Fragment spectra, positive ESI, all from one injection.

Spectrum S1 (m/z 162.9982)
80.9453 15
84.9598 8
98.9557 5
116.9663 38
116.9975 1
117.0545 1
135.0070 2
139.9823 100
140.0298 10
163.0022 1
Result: Reads as inorganic or metal-containing ion. Confidence 0.80. Retention 81 s.

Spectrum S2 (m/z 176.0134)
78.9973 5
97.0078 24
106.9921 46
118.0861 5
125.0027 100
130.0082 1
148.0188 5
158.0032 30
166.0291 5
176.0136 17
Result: Precursor loses H2O to 158.0032. Retention 77 s.

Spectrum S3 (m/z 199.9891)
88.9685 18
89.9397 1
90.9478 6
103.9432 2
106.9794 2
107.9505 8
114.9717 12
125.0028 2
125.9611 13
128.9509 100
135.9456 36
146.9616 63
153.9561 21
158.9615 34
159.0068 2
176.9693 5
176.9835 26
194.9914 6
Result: Reads as inorganic or metal-containing ion. Confidence 0.80. Retention 78 s.

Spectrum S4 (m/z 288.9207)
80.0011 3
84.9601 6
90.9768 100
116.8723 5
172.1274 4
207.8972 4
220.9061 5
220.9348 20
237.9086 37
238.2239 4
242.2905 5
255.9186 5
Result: Reads as inorganic or metal-containing ion. Confidence 0.80. Retention 72 s.

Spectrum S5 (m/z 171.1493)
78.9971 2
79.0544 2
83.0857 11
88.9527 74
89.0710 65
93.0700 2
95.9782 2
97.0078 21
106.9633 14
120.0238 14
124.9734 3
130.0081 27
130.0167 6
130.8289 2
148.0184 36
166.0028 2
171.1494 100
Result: C9H19N2O+; most likely C9H18N2O as [M+H]+. No structure assigned. Much of the strong signal is not assigned to this ion. Retention 92 s.

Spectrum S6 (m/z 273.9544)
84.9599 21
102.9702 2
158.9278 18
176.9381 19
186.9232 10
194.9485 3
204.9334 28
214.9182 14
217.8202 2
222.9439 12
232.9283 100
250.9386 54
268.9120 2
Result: Reads as inorganic or metal-containing ion. Confidence 0.80. Retention 87 s.

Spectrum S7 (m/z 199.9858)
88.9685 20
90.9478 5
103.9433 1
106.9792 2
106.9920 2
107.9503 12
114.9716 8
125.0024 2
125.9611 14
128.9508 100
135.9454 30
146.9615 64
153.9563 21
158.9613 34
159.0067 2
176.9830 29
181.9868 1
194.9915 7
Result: Reads as inorganic or metal-containing ion. Confidence 0.80. Retention 94 s.

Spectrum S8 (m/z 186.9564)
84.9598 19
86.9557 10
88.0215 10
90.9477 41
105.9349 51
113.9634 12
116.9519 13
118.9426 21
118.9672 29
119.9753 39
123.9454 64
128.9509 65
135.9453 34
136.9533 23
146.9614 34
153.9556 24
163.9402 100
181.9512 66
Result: Reads as inorganic or metal-containing ion. Confidence 0.80. Retention 100 s.

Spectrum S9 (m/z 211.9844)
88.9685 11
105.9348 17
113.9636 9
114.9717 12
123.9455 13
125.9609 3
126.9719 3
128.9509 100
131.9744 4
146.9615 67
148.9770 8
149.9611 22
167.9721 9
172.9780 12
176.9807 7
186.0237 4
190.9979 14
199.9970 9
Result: Reads as inorganic or metal-containing ion. Confidence 0.65. Retention 57 s.

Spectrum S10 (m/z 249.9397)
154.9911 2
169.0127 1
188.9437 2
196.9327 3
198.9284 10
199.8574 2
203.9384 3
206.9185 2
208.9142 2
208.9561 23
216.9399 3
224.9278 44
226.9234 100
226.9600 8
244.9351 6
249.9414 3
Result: Reads as inorganic or metal-containing ion. Confidence 0.80. Retention 34 s.

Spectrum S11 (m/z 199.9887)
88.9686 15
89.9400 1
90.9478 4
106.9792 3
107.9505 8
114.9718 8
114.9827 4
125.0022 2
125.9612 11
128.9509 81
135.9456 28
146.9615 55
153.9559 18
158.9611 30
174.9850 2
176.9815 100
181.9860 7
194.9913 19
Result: Reads as inorganic or metal-containing ion. Confidence 0.80. Retention 33 s.

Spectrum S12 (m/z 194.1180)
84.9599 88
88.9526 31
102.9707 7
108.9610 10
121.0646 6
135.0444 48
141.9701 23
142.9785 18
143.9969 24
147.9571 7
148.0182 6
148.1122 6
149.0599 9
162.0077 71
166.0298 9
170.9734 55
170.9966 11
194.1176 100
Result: Ion formula C11H16NO2+; adduct and structure open. A better scan would help confirm this. Much of the strong signal is not assigned to this ion. Retention 47 s.

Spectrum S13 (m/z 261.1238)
84.9597 9
86.0451 5
98.0602 9 C5H8NO+
105.0899 5
107.0492 30 C7H7O+
136.0758 83 C8H10NO+
155.0812 8 C7H11N2O2+
196.9693 7
212.8638 4
214.9802 9
233.1276 7 C13H17N2O2+
237.9096 46
261.1242 100 precursor
Result: Likely cyclo(tyrosyl-prolyl), O=C1NC(Cc2ccc(O)cc2)C(=O)N2CCCC12 or a close isomer (C14H16N2O3, [M+H]+). Likely class: Carboxylic acids and derivatives. Confidence 0.79. Retention 34 s.
Chance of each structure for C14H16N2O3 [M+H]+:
- cyclo(tyrosyl-prolyl), O=C1NC(Cc2ccc(O)cc2)C(=O)N2CCCC12, p=0.79
- something else, p=0.21

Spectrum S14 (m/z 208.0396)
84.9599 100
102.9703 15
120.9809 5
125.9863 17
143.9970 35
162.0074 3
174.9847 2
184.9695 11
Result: Reads as calcium adduct ion (CaC7H10N3O2+). Confidence 0.80. Retention 62 s.

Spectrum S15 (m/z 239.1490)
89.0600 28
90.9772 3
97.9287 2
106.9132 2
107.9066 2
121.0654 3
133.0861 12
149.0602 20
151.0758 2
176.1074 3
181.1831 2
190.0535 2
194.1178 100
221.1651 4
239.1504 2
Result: Ion formula C10H23O6+; adduct and structure open. Much of the strong signal is not assigned to this ion. Retention 76 s.

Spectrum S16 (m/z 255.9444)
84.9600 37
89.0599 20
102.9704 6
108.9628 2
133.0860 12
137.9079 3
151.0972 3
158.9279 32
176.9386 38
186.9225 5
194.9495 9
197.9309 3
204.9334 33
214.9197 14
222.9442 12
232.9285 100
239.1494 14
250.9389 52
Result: Reads as inorganic or metal-containing ion. Confidence 0.80. Retention 72 s.

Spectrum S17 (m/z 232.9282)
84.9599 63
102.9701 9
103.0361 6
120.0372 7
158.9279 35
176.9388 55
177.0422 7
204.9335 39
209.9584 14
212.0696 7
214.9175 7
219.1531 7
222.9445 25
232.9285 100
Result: Reads as inorganic or metal-containing ion. Confidence 0.80. Retention 57 s.

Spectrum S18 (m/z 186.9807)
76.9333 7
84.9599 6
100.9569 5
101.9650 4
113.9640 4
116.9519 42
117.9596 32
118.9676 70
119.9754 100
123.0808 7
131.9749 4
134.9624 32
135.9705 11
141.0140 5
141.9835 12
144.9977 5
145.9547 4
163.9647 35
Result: Reads as inorganic or metal-containing ion. Confidence 0.80. Retention 41 s.

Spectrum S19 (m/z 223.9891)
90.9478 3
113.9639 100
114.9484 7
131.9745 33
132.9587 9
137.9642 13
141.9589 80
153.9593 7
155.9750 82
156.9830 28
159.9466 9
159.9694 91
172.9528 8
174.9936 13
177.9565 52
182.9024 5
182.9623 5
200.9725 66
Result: Reads as inorganic or metal-containing ion. Confidence 0.80. Retention 41 s.

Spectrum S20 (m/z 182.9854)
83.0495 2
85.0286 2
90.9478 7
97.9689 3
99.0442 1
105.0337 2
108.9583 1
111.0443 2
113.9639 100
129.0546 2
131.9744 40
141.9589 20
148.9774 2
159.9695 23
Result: Reads as inorganic or metal-containing ion. Confidence 0.80. Retention 80 s.

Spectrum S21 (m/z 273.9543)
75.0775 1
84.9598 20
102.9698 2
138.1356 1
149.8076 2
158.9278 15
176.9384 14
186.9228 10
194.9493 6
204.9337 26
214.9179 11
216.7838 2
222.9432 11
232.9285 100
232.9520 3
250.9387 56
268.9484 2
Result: Reads as inorganic or metal-containing ion. Confidence 0.80. Retention 66 s.

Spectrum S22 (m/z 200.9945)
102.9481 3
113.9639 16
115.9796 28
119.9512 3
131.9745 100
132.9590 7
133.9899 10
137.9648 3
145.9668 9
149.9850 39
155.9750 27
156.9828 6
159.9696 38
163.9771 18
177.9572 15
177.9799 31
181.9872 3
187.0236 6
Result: Reads as inorganic or metal-containing ion. Confidence 0.80. Retention 42 s.

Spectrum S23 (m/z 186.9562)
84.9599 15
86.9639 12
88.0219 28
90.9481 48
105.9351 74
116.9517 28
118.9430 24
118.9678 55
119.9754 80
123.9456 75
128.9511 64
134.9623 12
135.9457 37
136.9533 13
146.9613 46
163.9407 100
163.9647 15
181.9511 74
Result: Reads as inorganic or metal-containing ion. Confidence 0.80. Retention 63 s.

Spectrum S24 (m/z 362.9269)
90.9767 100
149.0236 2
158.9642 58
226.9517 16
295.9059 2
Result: Reads as salt cluster ion (C5H5O10Na6+). Confidence 0.94. Retention 37 s.

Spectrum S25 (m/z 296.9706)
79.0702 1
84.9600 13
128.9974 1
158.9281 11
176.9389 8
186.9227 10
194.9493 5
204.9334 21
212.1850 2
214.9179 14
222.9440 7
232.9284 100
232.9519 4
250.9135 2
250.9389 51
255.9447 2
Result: Reads as inorganic or metal-containing ion. Confidence 0.80. Retention 60 s.

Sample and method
Mass spectrometer: Q-Exactive
Run details: run type: blank; method: positive mode
Study: DOM Scripps Pier - 02162016 - concentration
MassIVE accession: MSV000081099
